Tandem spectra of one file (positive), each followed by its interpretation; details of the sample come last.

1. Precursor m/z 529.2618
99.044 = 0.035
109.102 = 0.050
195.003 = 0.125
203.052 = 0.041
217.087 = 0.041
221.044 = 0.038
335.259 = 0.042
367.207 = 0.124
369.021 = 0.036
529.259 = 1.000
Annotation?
Likely formula C24H42O11 ([M+Na]+, ion C24H42NaO11+). A better scan would help confirm this. It comes off at 5.8 min.
Annotated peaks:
  529.259 C24H42NaO11+ (precursor)
  335.259 C21H35O3+
  221.044 C11H9O5+
  217.087 C13H13O3+
  203.052 C6H12NaO6+
  109.102 C8H13+
  99.044 C5H7O2+

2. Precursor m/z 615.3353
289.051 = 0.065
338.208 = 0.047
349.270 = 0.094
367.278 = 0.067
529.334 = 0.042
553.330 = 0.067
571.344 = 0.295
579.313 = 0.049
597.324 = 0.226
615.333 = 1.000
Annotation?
Likely formula C29H52O12 ([M+Na]+, ion C29H52NaO12+). It comes off at 5.9 min.
Annotated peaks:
  615.333 C29H52NaO12+ (precursor)
  597.324 C29H50NaO11+ (loss of H2O)
  571.344 C28H52NaO10+ (loss of CO2)
  529.334 C26H50NaO9+ (loss of C3H2O3)
  349.270 C20H38NaO3+

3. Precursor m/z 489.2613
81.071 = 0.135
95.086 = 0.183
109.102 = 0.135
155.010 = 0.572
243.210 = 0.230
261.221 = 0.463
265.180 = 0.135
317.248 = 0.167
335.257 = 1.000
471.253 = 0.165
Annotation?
Ion formula probably C24H42O8P+. Likely class: Glycerophospholipids. It comes off at 6.3 min.
Annotated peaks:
  471.253 C24H40O7P+ (loss of H2O)
  335.257 C21H35O3+
  317.248 C21H33O2+
  265.180 C16H25O3+
  261.221 C18H29O+
  243.210 C18H27+
  155.010 C3H8O5P+
  109.102 C8H13+
  95.086 C7H11+
  81.071 C6H9+

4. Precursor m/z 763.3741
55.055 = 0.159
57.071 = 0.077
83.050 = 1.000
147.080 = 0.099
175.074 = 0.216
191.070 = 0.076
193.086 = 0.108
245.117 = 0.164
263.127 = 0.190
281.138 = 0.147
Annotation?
Small ions: 83.050 C5H7O+, 57.071 C4H9+, 55.055 C4H7+. Formula: undetermined. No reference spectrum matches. It comes off at 6.3 min.

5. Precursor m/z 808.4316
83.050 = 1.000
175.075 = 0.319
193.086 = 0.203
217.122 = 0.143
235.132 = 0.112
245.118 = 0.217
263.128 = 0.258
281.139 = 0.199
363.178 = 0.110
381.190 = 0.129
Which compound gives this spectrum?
Small ions: 83.050 C5H7O+. Formula: undetermined. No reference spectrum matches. It comes off at 6.3 min.

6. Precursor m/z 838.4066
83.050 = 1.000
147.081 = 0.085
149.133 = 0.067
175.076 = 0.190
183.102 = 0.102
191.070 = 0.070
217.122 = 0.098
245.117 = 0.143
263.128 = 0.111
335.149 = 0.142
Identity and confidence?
Small ions: 149.133 C11H17+, 83.050 C5H7O+. Formula: undetermined. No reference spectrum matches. It comes off at 6.1 min.

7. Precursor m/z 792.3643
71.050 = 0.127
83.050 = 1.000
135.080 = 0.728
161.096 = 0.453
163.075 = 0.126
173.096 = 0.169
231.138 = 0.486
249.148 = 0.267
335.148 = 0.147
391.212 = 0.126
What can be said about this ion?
Ion formula probably C36H58NO18+. It comes off at 6.2 min.
Annotated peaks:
  391.212 C22H31O6+
  335.148 C18H23O6+
  249.148 C15H21O3+
  231.138 C15H19O2+
  173.096 C12H13O+
  163.075 C10H11O2+
  161.096 C11H13O+
  135.080 C9H11O+
  83.050 C5H7O+
  71.050 C4H7O+

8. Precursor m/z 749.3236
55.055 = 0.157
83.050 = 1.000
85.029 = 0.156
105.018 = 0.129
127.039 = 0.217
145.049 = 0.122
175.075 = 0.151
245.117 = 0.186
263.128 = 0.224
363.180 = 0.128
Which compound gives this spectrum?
Small ions: 105.018 C3H5O4+, 85.029 C4H5O2+, 83.050 C5H7O+, 55.055 C4H7+. Formula: undetermined. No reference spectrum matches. It comes off at 6.0 min.

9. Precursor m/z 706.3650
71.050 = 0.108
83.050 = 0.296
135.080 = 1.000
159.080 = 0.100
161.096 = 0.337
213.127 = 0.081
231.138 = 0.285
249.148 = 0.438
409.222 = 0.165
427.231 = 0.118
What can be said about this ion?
Tentatively the lipid MGDG 24:5;O5 (C33H52O15, [M+NH4]+). A better scan would help confirm this. It comes off at 6.0 min.
Annotated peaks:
  409.222 C22H33O7+
  249.148 C15H21O3+
  231.138 C15H19O2+
  213.127 C15H17O+
  161.096 C11H13O+
  159.080 C11H11O+
  135.080 C9H11O+
  83.050 C5H7O+
  71.050 C4H7O+

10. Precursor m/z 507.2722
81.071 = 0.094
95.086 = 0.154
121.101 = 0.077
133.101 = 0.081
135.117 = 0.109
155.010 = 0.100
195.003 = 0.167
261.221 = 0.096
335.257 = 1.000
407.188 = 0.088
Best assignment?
Probably LPG 18:3, C24H43O9P, as [M+H]+. It comes off at 6.2 min.
Annotated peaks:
  335.257 C21H35O3+
  261.221 C18H29O+
  155.010 C3H8O5P+
  135.117 C10H15+
  133.101 C10H13+
  121.101 C9H13+
  95.086 C7H11+
  81.071 C6H9+

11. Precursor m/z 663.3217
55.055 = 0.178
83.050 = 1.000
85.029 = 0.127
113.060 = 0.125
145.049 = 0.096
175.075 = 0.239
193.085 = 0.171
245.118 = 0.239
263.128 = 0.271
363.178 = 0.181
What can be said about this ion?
Likely formula C31H50O15 ([M+H]+, ion C31H51O15+). It comes off at 5.8 min.
Annotated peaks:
  263.128 C15H19O4+
  245.118 C15H17O3+
  193.085 C11H13O3+
  175.075 C11H11O2+
  145.049 C6H9O4+
  113.060 C6H9O2+
  85.029 C4H5O2+
  83.050 C5H7O+
  55.055 C4H7+

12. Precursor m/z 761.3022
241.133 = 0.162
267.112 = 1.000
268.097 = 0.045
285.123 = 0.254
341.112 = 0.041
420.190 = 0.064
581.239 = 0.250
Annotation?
Likely formula C39H44N4O12 ([M+H]+, ion C39H45N4O12+). Likely class: Tetrapyrroles and derivatives. It comes off at 6.1 min.
Annotated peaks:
  341.112 C18H17N2O5+
  285.123 C16H17N2O3+
  268.097 C16H14NO3+
  267.112 C16H15N2O2+
  241.133 C15H17N2O+

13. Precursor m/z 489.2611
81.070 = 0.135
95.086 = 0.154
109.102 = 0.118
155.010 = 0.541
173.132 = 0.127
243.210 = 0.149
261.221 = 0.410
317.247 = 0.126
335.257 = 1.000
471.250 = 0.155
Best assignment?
Ion formula probably C24H42O8P+. Likely class: Glycerophospholipids. It comes off at 6.2 min.
Annotated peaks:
  471.250 C24H40O7P+ (loss of H2O)
  335.257 C21H35O3+
  317.247 C21H33O2+
  261.221 C18H29O+
  243.210 C18H27+
  173.132 C13H17+
  155.010 C3H8O5P+
  109.102 C8H13+
  95.086 C7H11+
  81.070 C6H9+

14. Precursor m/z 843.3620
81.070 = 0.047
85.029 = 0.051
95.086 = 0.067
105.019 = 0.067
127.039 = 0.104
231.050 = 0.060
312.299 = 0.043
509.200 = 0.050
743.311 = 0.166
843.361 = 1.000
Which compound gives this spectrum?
Small ions: 127.039 C6H7O3+, 105.019 C3H5O4+, 95.086 C7H11+, 85.029 C4H5O2+, 81.070 C6H9+. Formula: undetermined. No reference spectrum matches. It comes off at 5.9 min.

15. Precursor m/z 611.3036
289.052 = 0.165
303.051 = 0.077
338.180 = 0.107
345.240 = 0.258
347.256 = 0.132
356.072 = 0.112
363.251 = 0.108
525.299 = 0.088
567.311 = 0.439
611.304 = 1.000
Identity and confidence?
Likely formula C29H48O12 ([M+Na]+, ion C29H48NaO12+). It comes off at 5.9 min.
Annotated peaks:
  611.304 C29H48NaO12+ (precursor)
  363.251 C20H36NaO4+
  356.072 C13H17NaO10+•
  347.256 C20H36NaO3+
  345.240 C20H34NaO3+
  303.051 C15H11O7+
  289.052 C9H14NaO9+

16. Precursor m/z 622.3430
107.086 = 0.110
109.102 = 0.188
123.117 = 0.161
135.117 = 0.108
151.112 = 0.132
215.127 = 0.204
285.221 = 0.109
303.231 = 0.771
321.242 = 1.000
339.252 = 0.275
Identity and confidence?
Likely formula C29H48O13 ([M+NH4]+, ion C29H52NO13+). It comes off at 5.9 min.
Annotated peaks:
  339.252 C20H35O4+
  321.242 C20H33O3+
  303.231 C20H31O2+
  285.221 C20H29O+
  215.127 C11H19O4+
  151.112 C10H15O+
  135.117 C10H15+
  123.117 C9H15+
  109.102 C8H13+
  107.086 C8H11+

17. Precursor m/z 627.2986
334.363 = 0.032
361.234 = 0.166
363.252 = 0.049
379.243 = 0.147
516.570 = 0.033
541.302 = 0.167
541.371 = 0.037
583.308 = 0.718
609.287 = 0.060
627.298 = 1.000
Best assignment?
Likely formula C29H48O13 ([M+Na]+, ion C29H48NaO13+). It comes off at 5.9 min.
Annotated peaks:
  627.298 C29H48NaO13+ (precursor)
  609.287 C29H46NaO12+ (loss of H2O)
  583.308 C28H48NaO11+ (loss of CO2)
  541.302 C28H45O10+ (loss of CH3NaO3)
  361.234 C20H34NaO4+

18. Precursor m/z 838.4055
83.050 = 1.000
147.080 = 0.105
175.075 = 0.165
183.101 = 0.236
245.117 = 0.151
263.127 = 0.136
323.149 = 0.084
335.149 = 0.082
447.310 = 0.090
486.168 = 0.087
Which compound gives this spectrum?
Small ions: 83.050 C5H7O+. Formula: undetermined. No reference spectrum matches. It comes off at 5.9 min.

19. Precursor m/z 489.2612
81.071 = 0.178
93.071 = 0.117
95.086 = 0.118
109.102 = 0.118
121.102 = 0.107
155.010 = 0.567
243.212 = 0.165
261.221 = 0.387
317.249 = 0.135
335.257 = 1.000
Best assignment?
Ion formula probably C24H42O8P+. It comes off at 6.2 min.
Annotated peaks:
  335.257 C21H35O3+
  317.249 C21H33O2+
  261.221 C18H29O+
  243.212 C18H27+
  155.010 C3H8O5P+
  121.102 C9H13+
  109.102 C8H13+
  95.086 C7H11+
  93.071 C7H9+
  81.071 C6H9+

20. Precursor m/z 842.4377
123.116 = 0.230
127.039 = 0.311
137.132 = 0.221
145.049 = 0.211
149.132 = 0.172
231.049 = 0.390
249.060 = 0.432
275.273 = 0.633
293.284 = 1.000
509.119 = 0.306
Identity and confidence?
Small ions: 149.132 C11H17+, 123.116 C9H15+. Formula: undetermined. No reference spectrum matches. It comes off at 5.9 min.

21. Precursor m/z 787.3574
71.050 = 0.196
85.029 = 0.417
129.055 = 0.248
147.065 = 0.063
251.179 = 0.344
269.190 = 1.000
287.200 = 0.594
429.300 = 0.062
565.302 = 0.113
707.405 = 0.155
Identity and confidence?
Likely formula C38H58O15S ([M+H]+, ion C38H59O15S+). Likely class: Steroids and steroid derivatives. It comes off at 6.3 min.
Possible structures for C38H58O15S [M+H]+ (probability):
  43% C=C1CCC2(OC1)OC1CC3C4CC=C5CC(O)CC(OC6OCC(OS(=O)(=O)O)C(O)C6OC6OC(C)C(O)C(O)C6O)C5(C)C4CCC3(C)C1C2C
  3% C=C1COC2(CC1O)OC1CC3C4CC=C5CC(O)CC(OC6OCC(S(=O)(=O)O)C(O)C6OC6OC(C)C(O)C(O)C6O)C5(C)C4CCC3(C)C1C2C
  54% something else
Annotated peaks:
  429.300 C27H41O4+
  287.200 C19H27O2+
  269.190 C19H25O+
  251.179 C19H23+
  147.065 C6H11O4+
  129.055 C6H9O3+
  85.029 C4H5O2+
  71.050 C4H7O+

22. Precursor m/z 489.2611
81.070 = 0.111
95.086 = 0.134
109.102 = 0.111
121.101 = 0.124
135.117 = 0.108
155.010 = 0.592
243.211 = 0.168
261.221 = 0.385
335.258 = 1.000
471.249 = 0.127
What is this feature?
Ion formula probably C24H42O8P+. It comes off at 6.2 min.
Annotated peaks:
  471.249 C24H40O7P+ (loss of H2O)
  335.258 C21H35O3+
  261.221 C18H29O+
  243.211 C18H27+
  155.010 C3H8O5P+
  135.117 C10H15+
  121.101 C9H13+
  109.102 C8H13+
  95.086 C7H11+
  81.070 C6H9+

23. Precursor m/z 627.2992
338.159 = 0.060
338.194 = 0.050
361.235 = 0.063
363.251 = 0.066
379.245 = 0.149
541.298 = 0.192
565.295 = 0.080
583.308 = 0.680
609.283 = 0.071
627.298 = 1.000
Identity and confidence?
Likely formula C29H48O13 ([M+Na]+, ion C29H48NaO13+). It comes off at 5.9 min.
Annotated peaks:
  627.298 C29H48NaO13+ (precursor)
  583.308 C28H48NaO11+ (loss of CO2)
  541.298 C26H46NaO10+ (loss of C3H2O3)
  379.245 C20H36NaO5+
  361.235 C20H34NaO4+

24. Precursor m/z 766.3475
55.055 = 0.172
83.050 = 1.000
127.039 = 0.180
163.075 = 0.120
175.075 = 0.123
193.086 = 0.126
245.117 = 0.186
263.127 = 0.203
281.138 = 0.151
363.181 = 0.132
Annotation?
Small ions: 127.039 C6H7O3+, 83.050 C5H7O+, 55.055 C4H7+. Formula: undetermined. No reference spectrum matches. It comes off at 6.0 min.

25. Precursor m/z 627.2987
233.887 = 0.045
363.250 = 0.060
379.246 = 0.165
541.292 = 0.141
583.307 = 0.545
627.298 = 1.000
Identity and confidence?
Likely formula C29H48O13 ([M+Na]+, ion C29H48NaO13+). It comes off at 5.9 min.
Annotated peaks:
  627.298 C29H48NaO13+ (precursor)
  583.307 C28H48NaO11+ (loss of CO2)
  379.246 C20H36NaO5+
  363.250 C20H36NaO4+

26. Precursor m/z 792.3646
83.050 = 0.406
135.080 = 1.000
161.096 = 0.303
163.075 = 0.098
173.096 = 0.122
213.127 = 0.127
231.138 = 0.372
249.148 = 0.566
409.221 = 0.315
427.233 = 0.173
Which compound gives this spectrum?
Ion formula probably C36H58NO18+. It comes off at 6.1 min.
Annotated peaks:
  427.233 C22H35O8+
  409.221 C22H33O7+
  249.148 C15H21O3+
  231.138 C15H19O2+
  213.127 C15H17O+
  173.096 C12H13O+
  163.075 C10H11O2+
  161.096 C11H13O+
  135.080 C9H11O+
  83.050 C5H7O+

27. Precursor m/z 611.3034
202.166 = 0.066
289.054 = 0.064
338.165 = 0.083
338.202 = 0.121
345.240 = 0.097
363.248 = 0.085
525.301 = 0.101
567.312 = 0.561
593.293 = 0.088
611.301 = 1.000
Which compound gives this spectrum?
Likely formula C29H48O12 ([M+Na]+, ion C29H48NaO12+). It comes off at 6.1 min.
Annotated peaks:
  611.301 C29H48NaO12+ (precursor)
  593.293 C29H46NaO11+ (loss of H2O)
  567.312 C28H48NaO10+ (loss of CO2)
  345.240 C20H34NaO3+

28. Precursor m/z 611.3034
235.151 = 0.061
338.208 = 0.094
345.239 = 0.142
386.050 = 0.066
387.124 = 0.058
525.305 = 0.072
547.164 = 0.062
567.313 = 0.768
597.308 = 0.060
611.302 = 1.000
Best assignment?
Likely formula C29H48O12 ([M+Na]+, ion C29H48NaO12+). A better scan would help confirm this. It comes off at 6.2 min.
Annotated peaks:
  611.302 C29H48NaO12+ (precursor)
  567.313 C28H48NaO10+ (loss of CO2)
  345.239 C20H34NaO3+

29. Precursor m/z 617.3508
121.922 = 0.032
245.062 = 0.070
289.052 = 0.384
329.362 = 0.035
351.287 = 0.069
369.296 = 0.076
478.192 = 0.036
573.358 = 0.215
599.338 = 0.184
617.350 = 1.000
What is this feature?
Likely formula C29H54O12 ([M+Na]+, ion C29H54NaO12+). It comes off at 5.8 min.
Annotated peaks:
  617.350 C29H54NaO12+ (precursor)
  599.338 C29H52NaO11+ (loss of H2O)
  369.296 C20H42NaO4+
  351.287 C20H40NaO3+
  289.052 C9H14NaO9+
  245.062 C8H14NaO7+

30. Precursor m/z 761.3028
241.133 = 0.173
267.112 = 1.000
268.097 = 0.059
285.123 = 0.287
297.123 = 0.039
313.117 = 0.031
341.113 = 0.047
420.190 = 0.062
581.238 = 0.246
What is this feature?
Likely formula C39H44N4O12 ([M+H]+, ion C39H45N4O12+). It comes off at 6.1 min.
Annotated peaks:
  341.113 C18H17N2O5+
  285.123 C16H17N2O3+
  268.097 C16H14NO3+
  267.112 C16H15N2O2+
  241.133 C15H17N2O+

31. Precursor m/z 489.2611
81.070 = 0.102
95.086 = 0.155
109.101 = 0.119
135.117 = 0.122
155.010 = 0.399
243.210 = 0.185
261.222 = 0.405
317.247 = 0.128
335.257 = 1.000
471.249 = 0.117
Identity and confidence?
Ion formula probably C24H42O8P+. Likely class: Glycerophospholipids. It comes off at 6.3 min.
Annotated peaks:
  471.249 C24H40O7P+ (loss of H2O)
  335.257 C21H35O3+
  317.247 C21H33O2+
  261.222 C18H29O+
  243.210 C18H27+
  155.010 C3H8O5P+
  135.117 C10H15+
  109.101 C8H13+
  95.086 C7H11+
  81.070 C6H9+

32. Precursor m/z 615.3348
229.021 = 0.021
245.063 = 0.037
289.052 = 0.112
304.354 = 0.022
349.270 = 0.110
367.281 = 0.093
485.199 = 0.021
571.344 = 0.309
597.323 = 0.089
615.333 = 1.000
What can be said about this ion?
Likely formula C29H52O12 ([M+Na]+, ion C29H52NaO12+). It comes off at 6.0 min.
Annotated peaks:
  615.333 C29H52NaO12+ (precursor)
  597.323 C29H50NaO11+ (loss of H2O)
  571.344 C28H52NaO10+ (loss of CO2)
  485.199 C21H34NaO11+
  367.281 C20H40NaO4+
  289.052 C9H14NaO9+
  245.063 C8H14NaO7+

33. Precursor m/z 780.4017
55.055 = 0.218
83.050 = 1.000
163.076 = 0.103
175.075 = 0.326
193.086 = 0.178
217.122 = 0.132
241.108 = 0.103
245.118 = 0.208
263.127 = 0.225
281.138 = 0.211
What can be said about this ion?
Small ions: 83.050 C5H7O+, 55.055 C4H7+. Formula: undetermined. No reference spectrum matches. It comes off at 6.2 min.

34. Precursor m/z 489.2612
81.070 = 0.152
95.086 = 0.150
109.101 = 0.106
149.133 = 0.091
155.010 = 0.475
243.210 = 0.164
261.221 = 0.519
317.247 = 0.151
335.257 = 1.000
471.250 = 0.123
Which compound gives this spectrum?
Ion formula probably C24H42O8P+. Likely class: Glycerophospholipids. It comes off at 6.2 min.
Annotated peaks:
  471.250 C24H40O7P+ (loss of H2O)
  335.257 C21H35O3+
  317.247 C21H33O2+
  261.221 C18H29O+
  243.210 C18H27+
  155.010 C3H8O5P+
  149.133 C11H17+
  109.101 C8H13+
  95.086 C7H11+
  81.070 C6H9+

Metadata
Organism or sample type: Senecio
Instrument: Orbitrap Fusion
Study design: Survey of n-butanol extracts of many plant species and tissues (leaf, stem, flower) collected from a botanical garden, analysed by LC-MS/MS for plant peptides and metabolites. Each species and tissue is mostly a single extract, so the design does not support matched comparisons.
Material: leaf
Setting: botanical garden, adult live plants
Data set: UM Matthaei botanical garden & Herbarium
